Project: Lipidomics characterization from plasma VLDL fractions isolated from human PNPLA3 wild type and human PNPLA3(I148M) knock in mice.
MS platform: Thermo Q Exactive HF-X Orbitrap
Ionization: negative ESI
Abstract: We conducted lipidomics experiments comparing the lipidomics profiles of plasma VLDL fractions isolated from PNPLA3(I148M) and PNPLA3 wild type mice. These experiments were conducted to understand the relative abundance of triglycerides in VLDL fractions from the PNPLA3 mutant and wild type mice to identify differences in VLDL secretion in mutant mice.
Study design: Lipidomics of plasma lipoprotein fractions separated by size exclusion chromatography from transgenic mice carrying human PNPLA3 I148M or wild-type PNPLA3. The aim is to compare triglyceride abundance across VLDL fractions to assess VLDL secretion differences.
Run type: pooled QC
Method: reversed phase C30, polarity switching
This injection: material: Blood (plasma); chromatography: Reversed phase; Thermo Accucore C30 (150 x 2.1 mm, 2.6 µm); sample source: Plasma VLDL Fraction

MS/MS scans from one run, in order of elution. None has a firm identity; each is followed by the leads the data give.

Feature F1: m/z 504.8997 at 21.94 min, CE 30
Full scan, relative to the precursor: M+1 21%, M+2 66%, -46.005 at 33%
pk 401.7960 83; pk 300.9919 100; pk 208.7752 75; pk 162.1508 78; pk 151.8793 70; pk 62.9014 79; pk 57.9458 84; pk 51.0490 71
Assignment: Likely inorganic or metal-containing ion.

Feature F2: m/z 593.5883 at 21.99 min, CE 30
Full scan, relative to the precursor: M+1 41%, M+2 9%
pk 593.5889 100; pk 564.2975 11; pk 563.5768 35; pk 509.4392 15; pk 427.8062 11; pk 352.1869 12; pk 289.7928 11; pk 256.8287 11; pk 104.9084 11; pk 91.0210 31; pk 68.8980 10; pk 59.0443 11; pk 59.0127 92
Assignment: Ion formula probably C39H77O3-.

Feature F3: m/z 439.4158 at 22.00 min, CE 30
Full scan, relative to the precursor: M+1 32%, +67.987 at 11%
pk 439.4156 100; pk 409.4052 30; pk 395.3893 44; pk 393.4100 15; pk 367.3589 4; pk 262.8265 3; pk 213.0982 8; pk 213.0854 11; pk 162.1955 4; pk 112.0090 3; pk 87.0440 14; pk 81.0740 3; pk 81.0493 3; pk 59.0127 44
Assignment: Ion formula C28H55O3-; adduct and structure open.
Fragment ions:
m/z 393.4100 C27H53O- (loss of CH2O2)
m/z 395.3893 C26H51O2- (loss of C2H4O)
m/z 409.4052 C27H53O2- (loss of CH2O)
m/z 439.4156 C28H55O3- precursor
